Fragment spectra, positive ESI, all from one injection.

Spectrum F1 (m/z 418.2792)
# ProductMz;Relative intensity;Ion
203.1062;999;C13H15O2+
221.1895;899;C15H25O+
203.1790;566;C15H23+
150.0546;507;C8H8NO2+
139.0386;440;C7H7O3+
204.1097;280;
325.0568;271;
109.1009;269;C8H13+
83.0489;263;C5H7O+
132.0440;243;
95.0853;241;C7H11+
81.0698;229;C6H9+
121.1009;221;
133.1009;210;C10H13+
120.0441;196;
147.1166;183;C11H15+
107.0851;181;C8H11+
321.0621;175;
Which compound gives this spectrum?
Tentative composition C21H40NO7+. This scan alone may not settle the call. (p = 0.88). tR 4.3 min.

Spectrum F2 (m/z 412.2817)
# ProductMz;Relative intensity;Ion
214.1067;999;
182.1171;701;C10H16NO2+
412.2836;524;C26H38NO3+ (precursor)
394.2730;235;C26H36NO2+ (loss of H2O)
269.1892;207;C19H25O+
170.1170;172;C9H16NO2+
85.0645;149;C5H9O+
213.1630;138;C16H21+
69.0698;117;C5H9+
143.0852;104;C11H11+
196.0962;103;C10H14NO3+
225.1631;102;C17H21+
231.1736;89;C16H23O+
109.1009;81;C8H13+
384.2889;78;C25H38NO2+ (loss of CO)
95.0853;75;C7H11+
217.1944;75;C16H25+
196.1327;75;C11H18NO2+
What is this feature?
Ion formula C26H38NO3+; adduct and structure open. Class: Prenol lipids. (p = 0.99). tR 5.9 min.

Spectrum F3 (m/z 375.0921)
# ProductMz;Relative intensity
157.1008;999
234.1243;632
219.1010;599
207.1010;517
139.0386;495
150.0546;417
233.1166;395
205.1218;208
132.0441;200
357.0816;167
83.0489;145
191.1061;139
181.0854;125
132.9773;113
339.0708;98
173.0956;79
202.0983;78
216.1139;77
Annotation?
Precursor loses H2O to 357.0816. Ranked ion formulas (unconfirmed): C15H19O11+ (80% of fragment height). If right, neutral C15H18O11, [M+H]+. If C15H19O11+: peaks explained: 357.0816 C15H17O10+, 339.0708 C15H15O9+, 219.1010 C13H15O3+, 207.1010 C12H15O3+, 191.1061 C12H15O2+, 181.0854 C10H13O3+, 173.0956 C12H13O+, 157.1008 C12H13+, 139.0386 C7H7O3+, 132.9773 C3HO6+, 83.0489 C5H7O+. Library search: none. tR 4.5 min.

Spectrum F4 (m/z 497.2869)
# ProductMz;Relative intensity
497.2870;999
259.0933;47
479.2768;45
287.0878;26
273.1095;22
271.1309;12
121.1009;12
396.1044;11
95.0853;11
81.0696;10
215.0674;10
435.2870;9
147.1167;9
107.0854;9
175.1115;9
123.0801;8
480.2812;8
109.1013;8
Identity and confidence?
Precursor loses H2O to 479.2768. Ranked ion formulas (unconfirmed): C23H46O9P+ (83% of fragment height); C25H46KO7+ (83% of fragment height). If right, neutral C23H45O9P, [M+H]+. If C23H46O9P+: main product ions: 479.2768 C23H44O8P+, 435.2870 C22H44O6P+, 287.0878 C9H20O8P+, 273.1095 C9H22O7P+, 259.0933 C8H20O7P+, 215.0674 C6H16O6P+, 175.1115 C12H15O+, 147.1167 C11H15+, 123.0801 C8H11O+, 109.1013 C8H13+, 107.0854 C8H11+, 95.0853 C7H11+, 81.0696 C6H9+. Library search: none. tR 4.8 min.

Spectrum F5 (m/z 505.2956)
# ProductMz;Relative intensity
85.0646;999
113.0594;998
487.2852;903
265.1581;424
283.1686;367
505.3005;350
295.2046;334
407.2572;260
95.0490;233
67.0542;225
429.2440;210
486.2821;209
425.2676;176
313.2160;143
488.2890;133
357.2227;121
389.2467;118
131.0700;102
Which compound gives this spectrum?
Precursor loses H2O to 487.2852. Low-mass fragments fit 131.0700 C6H11O3+, 113.0594 C6H9O2+, 95.0490 C6H7O+, 85.0646 C5H9O+, 67.0542 C5H7+. Ranked ion formulas (unconfirmed): C29H45O5S+ (89% of fragment height). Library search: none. tR 4.2 min.

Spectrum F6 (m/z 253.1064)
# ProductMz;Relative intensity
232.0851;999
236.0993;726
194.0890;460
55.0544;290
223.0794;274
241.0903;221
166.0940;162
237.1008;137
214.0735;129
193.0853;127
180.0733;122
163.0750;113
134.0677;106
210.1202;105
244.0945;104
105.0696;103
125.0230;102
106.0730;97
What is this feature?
Tentative composition C13H17O5+. Some main peaks are unassigned, so the spectrum may be mixed. tR 4.7 min.

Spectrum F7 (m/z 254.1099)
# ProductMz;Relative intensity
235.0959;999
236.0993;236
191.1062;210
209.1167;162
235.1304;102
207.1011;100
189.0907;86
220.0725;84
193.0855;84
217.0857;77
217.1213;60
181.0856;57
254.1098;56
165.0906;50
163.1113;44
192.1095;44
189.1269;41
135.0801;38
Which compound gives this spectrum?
Tentative composition C13H17O5+. What was isolated is the M+1 isotope of that ion. (p = 0.66). tR 4.5 min.

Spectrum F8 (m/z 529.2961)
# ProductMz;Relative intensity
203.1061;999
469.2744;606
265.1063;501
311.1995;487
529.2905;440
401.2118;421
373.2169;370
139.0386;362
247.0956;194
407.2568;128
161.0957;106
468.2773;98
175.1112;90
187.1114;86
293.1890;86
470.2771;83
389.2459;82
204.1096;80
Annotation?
Precursor loses C2H4O2 to 469.2744. Low-mass fragments fit 139.0386 C7H7O3+. Formula: undetermined. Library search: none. tR 4.8 min.

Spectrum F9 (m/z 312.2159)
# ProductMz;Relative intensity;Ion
267.1582;999;C15H23O4+ (loss of C2H7N)
293.2109;566;
193.0855;528;
81.0697;465;C6H9+
95.0854;441;C7H11+
107.0853;394;C8H11+
137.0595;385;C8H9O2+
151.0386;333;C8H7O3+
249.1475;323;C15H21O3+ (loss of C2H9NO)
125.0957;319;C8H13O+
275.2005;312;
93.0696;303;C7H9+
109.1010;294;C8H13+
71.0855;292;C5H11+
67.0542;287;C5H7+
121.1009;277;
99.0802;271;C6H11O+
83.0852;259;C6H11+
Best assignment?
Likely formula C17H26O4 ([M+NH4]+, ion C17H30NO4+). (p = 0.76). tR 5.4 min.

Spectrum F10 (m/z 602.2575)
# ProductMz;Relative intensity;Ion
265.1064;999;C14H17O5+
203.1062;448;C13H15O2+
215.1272;444;C11H19O4+
219.1010;388;C13H15O3+
139.0386;382;C7H7O3+
247.0958;217;C14H15O4+
89.0595;94;C4H9O2+
266.1097;77;
259.1534;75;C13H23O5+
83.0489;58;C5H7O+
177.0892;56;
191.1060;53;C12H15O2+
303.1799;52;C15H27O6+
287.0879;45;
207.0987;44;
133.0856;43;C6H13O3+
204.1096;35;
135.0435;31;
Which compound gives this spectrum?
Likely formula C31H36O11 ([M+NH4]+, ion C31H40NO11+). Another ion of the same compound would help confirm this. (p = 0.72). tR 4.4 min.

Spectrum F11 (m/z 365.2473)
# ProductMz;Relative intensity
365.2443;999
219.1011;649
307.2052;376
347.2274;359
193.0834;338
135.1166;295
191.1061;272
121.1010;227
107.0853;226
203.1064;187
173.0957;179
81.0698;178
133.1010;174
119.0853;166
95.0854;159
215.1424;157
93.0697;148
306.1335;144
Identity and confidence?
Low-mass fragments fit 135.1166 C10H15+, 133.1010 C10H13+, 119.0853 C9H11+, 107.0853 C8H11+, 95.0854 C7H11+, 93.0697 C7H9+, 81.0698 C6H9+. Formula: undetermined. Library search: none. tR 4.7 min.

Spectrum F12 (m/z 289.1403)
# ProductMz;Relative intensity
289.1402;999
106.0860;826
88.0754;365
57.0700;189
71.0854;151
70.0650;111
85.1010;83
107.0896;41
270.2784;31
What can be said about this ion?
Low-mass fragments fit 106.0860 C4H12NO2+, 88.0754 C4H10NO+, 85.1010 C6H13+, 71.0854 C5H11+, 70.0650 C4H8N+, 57.0700 C4H9+. Formula: undetermined. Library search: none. tR 5.4 min.

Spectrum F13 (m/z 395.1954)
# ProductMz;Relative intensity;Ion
193.0854;999;C11H13O3+
170.0959;473;C12H12N+
229.1329;452;C14H17N2O+
165.0905;285;C10H13O2+
144.0804;155;C10H10N+
151.0749;136;C9H11O2+
187.1226;135;C12H15N2+
336.1582;82;C21H22NO3+ (loss of C2H5NO)
175.0748;78;C11H11O2+
395.1990;67;C23H27N2O4+ (precursor)
194.0886;63;
230.1361;43;
81.0697;42;C6H9+
153.0541;41;C8H9O3+
105.0696;38;
195.1006;37;
171.0996;36;
161.0592;36;
Best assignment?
Likely formula C23H26N2O4 ([M+H]+, ion C23H27N2O4+). (p = 0.82). tR 4.7 min.

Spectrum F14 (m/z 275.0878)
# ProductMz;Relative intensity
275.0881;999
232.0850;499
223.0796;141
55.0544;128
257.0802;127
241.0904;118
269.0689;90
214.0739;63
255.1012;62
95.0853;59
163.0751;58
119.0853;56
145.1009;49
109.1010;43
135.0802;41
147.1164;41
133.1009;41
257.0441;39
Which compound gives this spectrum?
Tentative composition C13H16NaO5+. Another ion of the same compound would help confirm this. tR 4.7 min.

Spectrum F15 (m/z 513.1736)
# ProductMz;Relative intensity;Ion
203.1060;999;C13H15O2+
139.0386;344;C7H7O3+
247.0956;209;C14H15O4+
205.0853;121;C12H13O3+
83.0489;93;C5H7O+
219.1007;63;C13H15O3+
204.1095;61;
513.1734;61;C27H29O10+ (precursor)
135.0437;48;C8H7O2+
253.1579;47;C18H21O+
177.0906;40;
188.0826;36;
107.0487;36;
191.1058;36;
Which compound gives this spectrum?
Tentative composition C27H29O10+. (p = 0.51). tR 6.0 min.

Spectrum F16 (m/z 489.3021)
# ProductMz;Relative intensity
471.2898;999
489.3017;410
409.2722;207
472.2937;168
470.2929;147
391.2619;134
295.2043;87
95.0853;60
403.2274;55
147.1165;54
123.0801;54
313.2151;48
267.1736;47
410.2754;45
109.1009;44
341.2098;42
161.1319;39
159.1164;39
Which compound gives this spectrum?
Low-mass fragments fit 147.1165 C11H15+, 123.0801 C8H11O+, 95.0853 C7H11+. Ranked ion formulas (unconfirmed): C29H45O4S+ (79% of fragment height). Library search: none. tR 5.5 min.

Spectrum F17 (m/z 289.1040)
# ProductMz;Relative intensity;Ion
289.1039;999;C14H18NaO5+ (precursor)
271.0590;269;
113.0593;178;C6H9O2+
159.0799;168;C11H11O+
271.1685;135;
229.0827;125;C12H14NaO3+ (loss of C2H4O2)
114.0628;119;
119.0851;119;C9H11+
243.0644;113;
95.0852;77;C7H11+
109.0645;75;C7H9O+
81.0697;71;C6H9+
161.0956;70;C11H13O+
133.1007;69;C10H13+
107.0851;69;C8H11+
93.0696;64;C7H9+
147.0800;63;C10H11O+
233.1534;63;
What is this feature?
Likely formula C14H18O5 ([M+Na]+, ion C14H18NaO5+). (p = 0.97). tR 5.1 min.

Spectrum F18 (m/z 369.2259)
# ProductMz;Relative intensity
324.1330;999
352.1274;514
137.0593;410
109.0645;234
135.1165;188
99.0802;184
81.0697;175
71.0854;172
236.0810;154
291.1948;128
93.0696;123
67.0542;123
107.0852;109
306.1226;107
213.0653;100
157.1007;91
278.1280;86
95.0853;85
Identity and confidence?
Tentative composition C20H33O6+. Some main peaks are unassigned, so the spectrum may be mixed. tR 5.3 min.

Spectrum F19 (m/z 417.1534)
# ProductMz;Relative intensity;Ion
193.0854;999;C11H13O3+
225.0751;362;C11H13O5+
165.0542;264;C9H9O3+
165.0906;141;C10H13O2+
151.0749;112;C9H11O2+
417.1528;99;C22H25O8+ (precursor)
194.0888;71;
175.0750;71;C11H11O2+
226.0785;34;
161.0591;30;
Annotation?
Tentative composition C22H25O8+. (p = 0.61). tR 4.9 min.

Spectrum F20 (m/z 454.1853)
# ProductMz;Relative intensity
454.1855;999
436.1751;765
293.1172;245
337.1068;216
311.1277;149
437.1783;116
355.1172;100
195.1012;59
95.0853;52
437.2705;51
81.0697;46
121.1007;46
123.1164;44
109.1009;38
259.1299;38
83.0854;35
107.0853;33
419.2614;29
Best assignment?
Precursor loses H2O to 436.1751. Ranked ion formulas (unconfirmed): C25H28NO7+ (83% of fragment height). If right, neutral C25H27NO7, [M+H]+. If C25H28NO7+: fragment formulas: 436.1751 C25H26NO6+, 355.1172 C20H19O6+, 337.1068 C20H17O5+, 311.1277 C19H19O4+, 293.1172 C19H17O3+, 195.1012 C11H15O3+, 123.1164 C9H15+, 109.1009 C8H13+, 107.0853 C8H11+, 95.0853 C7H11+, 83.0854 C6H11+, 81.0697 C6H9+. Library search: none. tR 4.7 min.

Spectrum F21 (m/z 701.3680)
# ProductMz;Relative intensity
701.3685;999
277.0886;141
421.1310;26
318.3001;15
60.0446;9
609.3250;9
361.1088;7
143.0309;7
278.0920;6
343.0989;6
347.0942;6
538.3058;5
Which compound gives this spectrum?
Low-mass fragments fit 60.0446 C2H6NO+. Ranked ion formulas (unconfirmed): C38H52F3N4O3S+ (100% of fragment height). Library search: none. tR 6.0 min.

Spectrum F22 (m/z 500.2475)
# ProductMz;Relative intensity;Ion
233.1166;999;C14H17O3+
234.1200;89;
173.0956;84;C12H13O+
483.2702;56;
215.1062;55;C14H15O2+
133.0645;49;C9H9O+
187.1113;41;C13H15O+
153.0542;40;
133.1009;38;
93.0697;37;
85.0282;34;
101.0231;32;
Which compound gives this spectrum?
Likely formula C24H34O10 ([M+NH4]+, ion C24H38NO10+). (p = 0.76). tR 4.9 min.

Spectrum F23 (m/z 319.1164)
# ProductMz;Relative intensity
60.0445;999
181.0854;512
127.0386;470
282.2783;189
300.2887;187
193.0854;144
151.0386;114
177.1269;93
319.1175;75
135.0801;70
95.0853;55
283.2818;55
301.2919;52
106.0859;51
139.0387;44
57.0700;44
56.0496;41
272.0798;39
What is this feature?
Tentative composition C17H19O6+. Possibly formed in the source. tR 6.1 min.

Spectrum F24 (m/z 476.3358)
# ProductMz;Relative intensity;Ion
195.1012;999;C11H15O3+
423.2469;442;
365.2466;424;C25H33O2+
441.2572;352;
283.1687;284;
459.2720;272;
440.2480;253;
99.0803;252;C6H11O+
383.2581;249;C25H35O3+ (loss of C3H11NO2)
439.2418;235;
369.1934;227;
121.1009;209;
285.1843;201;C19H25O2+
95.0853;186;C7H11+
405.2365;176;
107.0854;172;C8H11+
81.0697;159;C6H9+
109.1010;142;C8H13+
Identity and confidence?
Tentative composition C28H46NO5+. (p = 0.77). tR 4.7 min.

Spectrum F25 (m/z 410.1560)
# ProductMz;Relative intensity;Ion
410.1561;999;C21H25NNaO6+ (precursor)
294.1092;126;C16H17NNaO3+
273.1090;111;C14H18NaO4+
269.1352;25;
269.1888;24;C19H25O+
109.1009;22;C8H13+
95.0854;17;C7H11+
251.1781;17;C19H23+
107.0852;16;C8H11+
81.0697;16;C6H9+
85.0645;16;C5H9O+
392.1459;14;C21H23NNaO5+ (loss of H2O)
267.1735;14;C19H23O+
116.0703;13;C5H10NO2+
145.1007;12;C11H13+
69.0699;12;C5H9+
133.1007;12;C10H13+
295.1131;11;
Identity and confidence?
Likely formula C21H25NO6 ([M+Na]+, ion C21H25NNaO6+). (p = 0.81). tR 5.4 min.

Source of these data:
Organism or sample type: Alternaria
Mass spectrometer: Q Exactive
Extract: ethyl acetate
Time: 3 weeks
Method: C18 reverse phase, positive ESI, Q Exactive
Material: fungal culture extract
Dataset: Chemical and Genetic Fungal Diversity
